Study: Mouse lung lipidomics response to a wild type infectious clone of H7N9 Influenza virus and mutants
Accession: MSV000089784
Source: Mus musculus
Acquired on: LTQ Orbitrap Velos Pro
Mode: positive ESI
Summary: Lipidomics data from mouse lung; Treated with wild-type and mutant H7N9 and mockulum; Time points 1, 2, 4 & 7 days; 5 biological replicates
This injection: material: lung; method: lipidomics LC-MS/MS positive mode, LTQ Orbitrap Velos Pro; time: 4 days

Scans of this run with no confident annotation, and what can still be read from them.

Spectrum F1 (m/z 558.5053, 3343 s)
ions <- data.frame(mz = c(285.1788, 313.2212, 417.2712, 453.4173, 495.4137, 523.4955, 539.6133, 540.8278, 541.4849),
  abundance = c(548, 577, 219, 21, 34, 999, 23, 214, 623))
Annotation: Tentative composition C33H68NO5+.

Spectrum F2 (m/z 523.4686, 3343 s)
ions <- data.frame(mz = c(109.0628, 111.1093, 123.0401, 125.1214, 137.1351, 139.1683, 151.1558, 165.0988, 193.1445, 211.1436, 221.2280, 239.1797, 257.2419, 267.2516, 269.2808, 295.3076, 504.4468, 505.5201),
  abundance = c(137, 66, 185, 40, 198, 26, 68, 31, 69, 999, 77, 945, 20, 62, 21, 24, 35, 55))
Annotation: The ion is C33H63O4+. A better scan would help confirm this.

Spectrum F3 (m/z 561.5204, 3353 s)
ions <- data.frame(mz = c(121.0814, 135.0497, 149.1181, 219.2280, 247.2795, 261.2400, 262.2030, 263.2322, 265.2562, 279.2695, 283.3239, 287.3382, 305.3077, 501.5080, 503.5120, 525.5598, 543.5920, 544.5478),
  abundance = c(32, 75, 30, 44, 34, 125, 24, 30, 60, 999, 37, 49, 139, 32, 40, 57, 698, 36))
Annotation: Tentative composition C37H69O3+. A better scan would help confirm this.

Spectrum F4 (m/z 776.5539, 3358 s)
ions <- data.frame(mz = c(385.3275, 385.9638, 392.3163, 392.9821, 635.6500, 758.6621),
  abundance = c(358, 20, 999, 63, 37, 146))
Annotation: The ion is C45H79NO7P+. A better scan would help confirm this.

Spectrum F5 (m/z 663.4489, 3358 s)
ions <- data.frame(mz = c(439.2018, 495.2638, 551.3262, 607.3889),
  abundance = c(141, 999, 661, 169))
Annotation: Losses from the precursor: C4H8 to 607.3889. Assigned ions: 607.3889 C38H56O4P+, 551.3262 C34H48O4P+, 495.2638 C30H40O4P+. [M+H]+ of C42H63O4P, probably Tris(2,4-di-tert-butylphenyl)phosphate, CC(C)(C)c1ccc(OP(=O)(Oc2ccc(C(C)(C)C)cc2C(C)(C)C)Oc2ccc(C(C)(C)C)cc2C(C)(C)C)c(C(C)(C)C)c1. Likely class: Organic phosphoric acids and derivatives.
Structure candidates for C42H63O4P [M+H]+, most likely first: 0.80 Tris(2,4-di-tert-butylphenyl)phosphate, CC(C)(C)c1ccc(OP(=O)(Oc2ccc(C(C)(C)C)cc2C(C)(C)C)Oc2ccc(C(C)(C)C)cc2C(C)(C)C)c(C(C)(C)C)c1; 0.04 tris(3,5-ditert-butylphenyl) phosphate, CC(C)(C)c1cc(OP(=O)(Oc2cc(C(C)(C)C)cc(C(C)(C)C)c2)Oc2cc(C(C)(C)C)cc(C(C)(C)C)c2)cc(C(C)(C)C)c1; 0.16 other

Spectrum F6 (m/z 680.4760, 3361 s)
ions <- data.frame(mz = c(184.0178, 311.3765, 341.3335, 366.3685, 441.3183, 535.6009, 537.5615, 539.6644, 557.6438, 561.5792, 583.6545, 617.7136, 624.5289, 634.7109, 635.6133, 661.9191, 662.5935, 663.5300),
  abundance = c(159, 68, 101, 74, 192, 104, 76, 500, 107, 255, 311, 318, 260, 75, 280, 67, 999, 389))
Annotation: Tentative composition C42H67NO4P+. Another ion of the same compound would help confirm this. Much of the strong signal is not assigned to this ion.

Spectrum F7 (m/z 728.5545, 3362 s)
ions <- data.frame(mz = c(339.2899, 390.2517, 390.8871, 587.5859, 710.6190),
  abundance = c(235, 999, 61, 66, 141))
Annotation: Tentative composition C41H79NO7P+. Likely class: Glycerophospholipids.

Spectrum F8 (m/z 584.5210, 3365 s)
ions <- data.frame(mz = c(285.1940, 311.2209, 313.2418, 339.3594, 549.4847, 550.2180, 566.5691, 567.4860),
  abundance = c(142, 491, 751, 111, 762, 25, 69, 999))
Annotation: Losses from the precursor: H2O + NH3 to 549.4847. Tentative composition C35H70NO5+. A better scan would help confirm this.

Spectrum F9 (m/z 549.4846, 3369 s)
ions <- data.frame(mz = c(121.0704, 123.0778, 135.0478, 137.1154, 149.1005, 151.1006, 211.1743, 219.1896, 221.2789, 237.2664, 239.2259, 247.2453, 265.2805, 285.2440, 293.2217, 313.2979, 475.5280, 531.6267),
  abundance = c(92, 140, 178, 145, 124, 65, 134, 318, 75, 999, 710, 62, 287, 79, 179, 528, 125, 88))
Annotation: The ion is C35H65O4+. A better scan would help confirm this. Much of the strong signal is not assigned to this ion.

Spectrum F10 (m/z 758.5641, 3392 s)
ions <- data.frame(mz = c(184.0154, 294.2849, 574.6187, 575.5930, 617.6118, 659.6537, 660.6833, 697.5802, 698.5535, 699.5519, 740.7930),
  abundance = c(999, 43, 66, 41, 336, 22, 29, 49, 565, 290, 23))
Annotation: Likely the lipid PC 34:2 (C42H80NO8P, [M+H]+). A better scan would help confirm this.

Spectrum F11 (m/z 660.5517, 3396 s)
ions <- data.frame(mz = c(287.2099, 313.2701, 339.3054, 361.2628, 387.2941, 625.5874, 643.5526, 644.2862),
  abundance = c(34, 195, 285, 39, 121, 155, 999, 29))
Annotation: Tentative composition C41H74NO5+. A better scan would help confirm this.

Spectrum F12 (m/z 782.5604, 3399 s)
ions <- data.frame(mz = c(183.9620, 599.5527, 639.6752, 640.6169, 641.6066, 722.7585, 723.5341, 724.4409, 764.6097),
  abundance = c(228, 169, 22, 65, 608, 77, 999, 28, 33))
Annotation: The ion is C42H82NNaO8P+. A better scan would help confirm this.

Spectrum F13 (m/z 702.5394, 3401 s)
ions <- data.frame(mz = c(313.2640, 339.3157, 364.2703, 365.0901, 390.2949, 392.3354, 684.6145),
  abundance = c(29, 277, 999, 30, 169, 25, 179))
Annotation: Tentative composition C39H77NO7P+. A better scan would help confirm this.

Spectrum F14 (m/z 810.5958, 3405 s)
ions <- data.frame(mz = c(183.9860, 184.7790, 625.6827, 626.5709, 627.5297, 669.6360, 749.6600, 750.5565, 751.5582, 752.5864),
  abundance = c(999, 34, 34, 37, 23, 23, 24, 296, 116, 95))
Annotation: Tentative composition C46H85NO8P+.

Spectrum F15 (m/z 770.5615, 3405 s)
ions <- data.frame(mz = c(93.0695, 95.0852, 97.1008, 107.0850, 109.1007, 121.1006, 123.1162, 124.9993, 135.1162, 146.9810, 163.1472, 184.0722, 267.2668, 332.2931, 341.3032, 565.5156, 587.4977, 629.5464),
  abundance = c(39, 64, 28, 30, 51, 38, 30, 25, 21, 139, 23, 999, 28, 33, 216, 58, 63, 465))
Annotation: Losses from the precursor: C2H8NO4P to 629.5464. Tentative composition C43H81NO8P+. A better scan would help confirm this.
